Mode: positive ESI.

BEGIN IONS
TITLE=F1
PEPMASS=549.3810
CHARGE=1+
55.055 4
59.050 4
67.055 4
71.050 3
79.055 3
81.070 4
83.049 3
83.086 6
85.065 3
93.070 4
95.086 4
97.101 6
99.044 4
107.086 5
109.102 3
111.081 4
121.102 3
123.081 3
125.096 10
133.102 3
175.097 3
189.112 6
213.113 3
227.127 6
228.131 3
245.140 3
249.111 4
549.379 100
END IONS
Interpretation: Low-mass fragments fit 133.102 C10H13+, 123.081 C8H11O+, 121.102 C9H13+, 109.102 C8H13+, 107.086 C8H11+, 97.101 C7H13+, 95.086 C7H11+, 93.070 C7H9+, 85.065 C5H9O+, 83.086 C6H11+, 83.049 C5H7O+, 81.070 C6H9+, 79.055 C6H7+, 71.050 C4H7O+, 67.055 C5H7+, 59.050 C3H7O+, 55.055 C4H7+. Ranked ion formulas (unconfirmed): C32H53O7+, score 0.40. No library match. Elutes at 198 s.

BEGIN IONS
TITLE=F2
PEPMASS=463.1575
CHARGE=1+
85.029 13 C4H5O2+
97.029 8 C5H5O2+
103.039 18 C4H7O3+
127.039 24 C6H7O3+
145.050 12 C6H9O4+
205.047 93 C9H10NaO4+
206.051 10
247.132 4 C13H20NaO3+
265.144 9 C15H21O4+
266.076 18 C11H15NaO6+•
463.158 100 precursor
END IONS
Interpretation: Tentatively COc1cc(C(O)C(CO)Oc2c(OC)cc(C(O)C(O)CO)cc2OC)ccc1O (C21H28O10, [M+Na]+). A better scan would help confirm this. Elutes at 90 s.
Candidates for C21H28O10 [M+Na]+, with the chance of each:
- 54% COc1cc(C(O)C(CO)Oc2c(OC)cc(C(O)C(O)CO)cc2OC)ccc1O
- 46% other

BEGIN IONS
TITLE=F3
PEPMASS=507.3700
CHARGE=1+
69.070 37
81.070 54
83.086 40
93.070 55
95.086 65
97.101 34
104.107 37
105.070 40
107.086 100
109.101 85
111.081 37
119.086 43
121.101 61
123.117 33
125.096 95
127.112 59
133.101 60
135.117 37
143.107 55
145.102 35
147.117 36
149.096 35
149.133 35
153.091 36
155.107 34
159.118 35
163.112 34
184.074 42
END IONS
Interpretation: Low-mass fragments fit 163.112 C11H15O+, 159.118 C12H15+, 149.133 C11H17+, 147.117 C11H15+, 145.102 C11H13+, 143.107 C8H15O2+, 135.117 C10H15+, 133.101 C10H13+, 123.117 C9H15+, 121.101 C9H13+, 119.086 C9H11+, 109.101 C8H13+, 107.086 C8H11+, 105.070 C8H9+, 104.107 C5H14NO+, 97.101 C7H13+, 95.086 C7H11+, 93.070 C7H9+, 83.086 C6H11+, 81.070 C6H9+, 69.070 C5H9+. Possible markers: 104.107 (choline). No formula scored well. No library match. Elutes at 241 s.

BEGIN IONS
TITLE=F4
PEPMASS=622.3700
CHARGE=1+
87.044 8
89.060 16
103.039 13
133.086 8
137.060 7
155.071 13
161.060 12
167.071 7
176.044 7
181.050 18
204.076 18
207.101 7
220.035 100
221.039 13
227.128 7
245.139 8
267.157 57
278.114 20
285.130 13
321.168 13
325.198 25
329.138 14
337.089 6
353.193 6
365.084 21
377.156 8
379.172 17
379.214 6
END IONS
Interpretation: Low-mass fragments fit 155.071 C8H11O3+, 103.039 C4H7O3+, 89.060 C4H9O2+, 87.044 C4H7O2+. Possible markers: 89.060 (polyethylene glycol unit). No formula scored well. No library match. Elutes at 129 s.

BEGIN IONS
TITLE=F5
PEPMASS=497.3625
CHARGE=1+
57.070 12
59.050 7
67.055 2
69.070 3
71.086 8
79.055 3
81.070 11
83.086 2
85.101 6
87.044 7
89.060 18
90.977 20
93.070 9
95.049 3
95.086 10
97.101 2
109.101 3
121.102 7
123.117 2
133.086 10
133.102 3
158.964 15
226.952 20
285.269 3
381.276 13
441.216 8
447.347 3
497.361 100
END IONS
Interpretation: Low-mass fragments fit 133.102 C10H13+, 133.086 C6H13O3+, 123.117 C9H15+, 121.102 C9H13+, 109.101 C8H13+, 97.101 C7H13+, 95.086 C7H11+, 93.070 C7H9+, 89.060 C4H9O2+, 87.044 C4H7O2+, 85.101 C6H13+, 83.086 C6H11+, 81.070 C6H9+, 79.055 C6H7+, 71.086 C5H11+, 69.070 C5H9+, 67.055 C5H7+, 59.050 C3H7O+, 57.070 C4H9+. Possible markers: 133.086 (polyethylene glycol unit), 89.060 (polyethylene glycol unit). No formula scored well. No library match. Elutes at 311 s.

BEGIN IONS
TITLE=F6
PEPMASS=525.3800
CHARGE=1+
59.050 15 C3H7O+
69.070 17 C5H9+
71.049 24 C4H7O+
81.070 23 C6H9+
89.060 24
93.070 24 C7H9+
95.086 27 C7H11+
107.086 36 C8H11+
109.101 35 C8H13+
119.086 20 C9H11+
121.101 24 C9H13+
125.096 41 C8H13O+
127.112 41 C8H15O+
133.101 22 C10H13+
135.117 18 C10H15+
143.107 31 C8H15O2+
145.101 14 C11H13+
147.117 20 C11H15+
149.060 100 C9H9O2+
149.096 14 C10H13O+
149.133 18 C11H17+
150.064 14
155.107 25 C9H15O2+
159.117 16 C12H15+
163.112 15 C11H15O+
165.128 14 C11H17O+
193.159 16 C13H21O+
227.201 20 C14H27O2+
END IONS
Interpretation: Likely formula C30H52O7 ([M+H]+, ion C30H53O7+). A better scan would help confirm this. Elutes at 249 s.

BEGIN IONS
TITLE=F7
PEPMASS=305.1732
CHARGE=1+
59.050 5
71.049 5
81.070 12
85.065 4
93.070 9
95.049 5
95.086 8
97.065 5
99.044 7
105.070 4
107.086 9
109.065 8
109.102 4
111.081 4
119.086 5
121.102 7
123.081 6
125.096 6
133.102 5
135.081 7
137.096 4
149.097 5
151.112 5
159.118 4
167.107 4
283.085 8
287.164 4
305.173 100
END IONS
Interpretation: Mass differences fit H2O to 287.164. Ranked ion formulas (unconfirmed): C18H25O4+, score 0.75. Assuming C18H25O4+: fragments: 287.164 C18H23O3+, 167.107 C10H15O2+, 159.118 C12H15+, 151.112 C10H15O+, 149.097 C10H13O+, 137.096 C9H13O+, 135.081 C9H11O+, 133.102 C10H13+, 125.096 C8H13O+, 123.081 C8H11O+, 121.102 C9H13+, 119.086 C9H11+, 111.081 C7H11O+, 109.102 C8H13+, 109.065 C7H9O+, 107.086 C8H11+, 105.070 C8H9+, 99.044 C5H7O2+, 97.065 C6H9O+, 95.086 C7H11+, 95.049 C6H7O+, 93.070 C7H9+, 85.065 C5H9O+, 81.070 C6H9+, 71.049 C4H7O+, 59.050 C3H7O+. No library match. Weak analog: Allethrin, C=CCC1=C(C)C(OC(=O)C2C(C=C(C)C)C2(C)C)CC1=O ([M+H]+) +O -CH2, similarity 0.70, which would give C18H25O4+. Elutes at 159 s.

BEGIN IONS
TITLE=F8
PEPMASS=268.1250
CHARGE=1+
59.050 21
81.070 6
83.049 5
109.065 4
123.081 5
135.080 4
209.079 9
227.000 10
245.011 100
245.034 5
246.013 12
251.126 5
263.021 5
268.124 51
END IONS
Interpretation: Low-mass fragments fit 59.050 C3H7O+. No formula scored well. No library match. Elutes at 67 s.

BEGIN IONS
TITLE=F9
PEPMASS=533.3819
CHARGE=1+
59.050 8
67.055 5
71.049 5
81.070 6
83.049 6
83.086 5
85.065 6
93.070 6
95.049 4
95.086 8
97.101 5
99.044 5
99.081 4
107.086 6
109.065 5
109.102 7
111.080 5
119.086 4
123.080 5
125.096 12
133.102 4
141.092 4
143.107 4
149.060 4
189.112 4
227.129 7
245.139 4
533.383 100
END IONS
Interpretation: Low-mass fragments fit 143.107 C8H15O2+, 141.092 C8H13O2+, 133.102 C10H13+, 119.086 C9H11+, 109.102 C8H13+, 107.086 C8H11+, 97.101 C7H13+, 95.086 C7H11+, 93.070 C7H9+, 85.065 C5H9O+, 83.086 C6H11+, 81.070 C6H9+, 71.049 C4H7O+, 67.055 C5H7+, 59.050 C3H7O+. Ranked ion formulas (unconfirmed): C32H53O6+, score 0.33. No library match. Elutes at 208 s.

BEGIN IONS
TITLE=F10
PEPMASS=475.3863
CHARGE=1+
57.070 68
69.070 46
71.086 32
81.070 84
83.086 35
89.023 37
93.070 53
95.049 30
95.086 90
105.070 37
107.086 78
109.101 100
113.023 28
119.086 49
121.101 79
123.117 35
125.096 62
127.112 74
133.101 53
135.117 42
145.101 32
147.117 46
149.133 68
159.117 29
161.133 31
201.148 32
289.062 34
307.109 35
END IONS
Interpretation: Low-mass fragments fit 161.133 C12H17+, 159.117 C12H15+, 149.133 C11H17+, 147.117 C11H15+, 145.101 C11H13+, 135.117 C10H15+, 133.101 C10H13+, 127.112 C8H15O+, 123.117 C9H15+, 121.101 C9H13+, 119.086 C9H11+, 113.023 C5H5O3+, 109.101 C8H13+, 107.086 C8H11+, 105.070 C8H9+, 95.086 C7H11+, 93.070 C7H9+, 89.023 C3H5O3+, 83.086 C6H11+, 81.070 C6H9+, 71.086 C5H11+, 69.070 C5H9+, 57.070 C4H9+. No formula scored well. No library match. Elutes at 299 s.

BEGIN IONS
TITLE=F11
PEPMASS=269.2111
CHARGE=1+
57.070 8 C4H9+
67.055 10 C5H7+
69.070 7 C5H9+
71.086 15 C5H11+
81.070 19 C6H9+
83.086 6 C6H11+
85.101 6 C6H13+
93.070 8 C7H9+
95.086 18 C7H11+
97.101 5 C7H13+
99.081 17 C6H11O+
107.086 10 C8H11+
109.101 13 C8H13+
113.096 8 C7H13O+
119.086 10 C9H11+
121.101 10 C9H13+
123.117 6 C9H15+
125.096 18 C8H13O+
135.117 11 C10H15+
141.091 6 C8H13O2+
141.128 20 C9H17O+
155.107 100 C9H15O2+
156.110 10
205.195 5 C15H25+ (loss of CH2O2 + H2O)
223.206 16 C15H27O+ (loss of CH2O2)
233.190 9 C16H25O+ (loss of 2 H2O)
251.201 22 C16H27O2+ (loss of H2O)
269.211 6 precursor
END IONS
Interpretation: A weak lead: FA 16:2;O, C16H28O3, [M+H]+. Elutes at 238 s.

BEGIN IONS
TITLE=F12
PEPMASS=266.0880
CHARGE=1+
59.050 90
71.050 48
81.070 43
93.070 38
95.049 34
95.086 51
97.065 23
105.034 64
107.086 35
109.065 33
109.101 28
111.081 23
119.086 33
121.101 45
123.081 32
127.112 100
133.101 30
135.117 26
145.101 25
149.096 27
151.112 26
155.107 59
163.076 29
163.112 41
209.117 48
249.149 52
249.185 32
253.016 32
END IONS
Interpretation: Low-mass fragments fit 71.050 C4H7O+, 59.050 C3H7O+. Ranked ion formulas (unconfirmed): C10H20NO3S2+, score 0.32; C9H16NO8+, score 0.11. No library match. Elutes at 178 s.

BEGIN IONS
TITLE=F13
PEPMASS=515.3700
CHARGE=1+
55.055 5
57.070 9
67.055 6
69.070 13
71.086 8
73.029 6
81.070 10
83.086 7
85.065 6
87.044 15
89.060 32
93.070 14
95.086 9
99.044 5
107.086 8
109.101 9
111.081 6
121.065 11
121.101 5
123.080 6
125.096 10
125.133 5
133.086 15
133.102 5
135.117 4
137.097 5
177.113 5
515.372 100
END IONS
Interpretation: Low-mass fragments fit 137.097 C9H13O+, 135.117 C10H15+, 133.102 C10H13+, 125.133 C9H17+, 121.101 C9H13+, 109.101 C8H13+, 107.086 C8H11+, 99.044 C5H7O2+, 95.086 C7H11+, 93.070 C7H9+, 89.060 C4H9O2+, 87.044 C4H7O2+, 83.086 C6H11+, 81.070 C6H9+, 73.029 C3H5O2+, 71.086 C5H11+, 69.070 C5H9+, 67.055 C5H7+, 57.070 C4H9+, 55.055 C4H7+. Possible markers: 89.060 (polyethylene glycol unit). Ranked ion formulas (unconfirmed): C27H51N2O7+, score 0.28. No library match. Elutes at 250 s.

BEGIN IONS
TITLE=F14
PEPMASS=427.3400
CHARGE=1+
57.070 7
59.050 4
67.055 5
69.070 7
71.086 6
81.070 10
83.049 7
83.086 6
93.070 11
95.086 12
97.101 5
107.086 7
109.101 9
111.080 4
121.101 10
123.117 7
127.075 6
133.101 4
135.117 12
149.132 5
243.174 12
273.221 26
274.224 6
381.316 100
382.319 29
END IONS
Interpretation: Best ion formula, uncertain: C25H47O5+. A better scan would help confirm this. Elutes at 297 s.

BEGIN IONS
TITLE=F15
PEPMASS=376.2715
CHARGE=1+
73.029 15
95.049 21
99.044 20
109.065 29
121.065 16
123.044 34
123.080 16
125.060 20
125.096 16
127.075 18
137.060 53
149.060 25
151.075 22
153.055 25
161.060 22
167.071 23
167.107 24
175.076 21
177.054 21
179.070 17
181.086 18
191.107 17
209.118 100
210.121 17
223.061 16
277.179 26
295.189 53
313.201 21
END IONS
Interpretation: Low-mass fragments fit 153.055 C8H9O3+, 125.060 C7H9O2+, 73.029 C3H5O2+. Ranked ion formulas (unconfirmed): C19H38NO6+, score 0.33. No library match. Elutes at 112 s.

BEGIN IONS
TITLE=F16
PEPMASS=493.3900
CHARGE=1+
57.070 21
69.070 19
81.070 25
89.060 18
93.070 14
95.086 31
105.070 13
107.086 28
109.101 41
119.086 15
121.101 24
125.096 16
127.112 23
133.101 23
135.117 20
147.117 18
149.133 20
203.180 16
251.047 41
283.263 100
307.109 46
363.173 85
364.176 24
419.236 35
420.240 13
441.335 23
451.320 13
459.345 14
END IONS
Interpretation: Low-mass fragments fit 149.133 C11H17+, 147.117 C11H15+, 135.117 C10H15+, 133.101 C10H13+, 121.101 C9H13+, 119.086 C9H11+, 109.101 C8H13+, 107.086 C8H11+, 105.070 C8H9+, 95.086 C7H11+, 93.070 C7H9+, 89.060 C4H9O2+, 81.070 C6H9+, 69.070 C5H9+, 57.070 C4H9+. Possible markers: 89.060 (polyethylene glycol unit). No formula scored well. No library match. Elutes at 313 s.

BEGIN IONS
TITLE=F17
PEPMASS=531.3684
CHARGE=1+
55.055 6 C4H7+
59.050 13 C3H7O+
67.055 4 C5H7+
71.050 5 C4H7O+
81.070 7 C6H9+
83.049 6 C5H7O+
85.065 4 C5H9O+
93.070 7 C7H9+
95.049 4 C6H7O+
95.086 8 C7H11+
97.101 5 C7H13+
99.044 5 C5H7O2+
99.081 5 C6H11O+
101.060 4 C5H9O2+
107.086 7 C8H11+
109.065 5 C7H9O+
109.101 6 C8H13+
111.081 4 C7H11O+
119.086 5 C9H11+
121.102 4 C9H13+
123.081 6 C8H11O+
125.096 12 C8H13O+
133.101 4 C10H13+
137.096 4 C9H13O+
143.107 4 C8H15O2+
155.107 4 C9H15O2+
227.128 4 C12H19O4+
531.368 100 precursor
END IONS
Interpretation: Best ion formula, uncertain: C32H51O6+. Elutes at 221 s.

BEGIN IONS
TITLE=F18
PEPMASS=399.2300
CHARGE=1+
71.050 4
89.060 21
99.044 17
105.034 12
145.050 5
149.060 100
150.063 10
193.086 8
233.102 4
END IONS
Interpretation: Low-mass fragments fit 89.060 C4H9O2+. Possible markers: 89.060 (polyethylene glycol unit). Ranked ion formulas (unconfirmed): C23H31N2O4+, score 0.11. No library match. Elutes at 169 s.

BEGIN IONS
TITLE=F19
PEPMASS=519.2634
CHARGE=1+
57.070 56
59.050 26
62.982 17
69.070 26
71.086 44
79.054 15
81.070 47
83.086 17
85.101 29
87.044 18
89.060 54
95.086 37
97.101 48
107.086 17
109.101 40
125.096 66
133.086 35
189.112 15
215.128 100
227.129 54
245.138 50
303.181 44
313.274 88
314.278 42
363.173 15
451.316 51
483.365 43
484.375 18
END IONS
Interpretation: Low-mass fragments fit 109.101 C8H13+, 107.086 C8H11+, 97.101 C7H13+, 95.086 C7H11+, 89.060 C4H9O2+, 87.044 C4H7O2+, 85.101 C6H13+, 83.086 C6H11+, 81.070 C6H9+, 79.054 C6H7+, 71.086 C5H11+, 69.070 C5H9+, 59.050 C3H7O+, 57.070 C4H9+. Possible markers: 89.060 (polyethylene glycol unit). Ranked ion formulas (unconfirmed): C25H43O9S+, score 0.15. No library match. Elutes at 312 s.

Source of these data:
Organism or sample type: Homo sapiens
MS platform: Q Exactive
Time: day 6
Material: arm skin swab
Extract: ethanol-water (9:1)
Method: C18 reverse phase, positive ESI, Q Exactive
Tags: SEED, untargeted metabolomics, fecal
MassIVE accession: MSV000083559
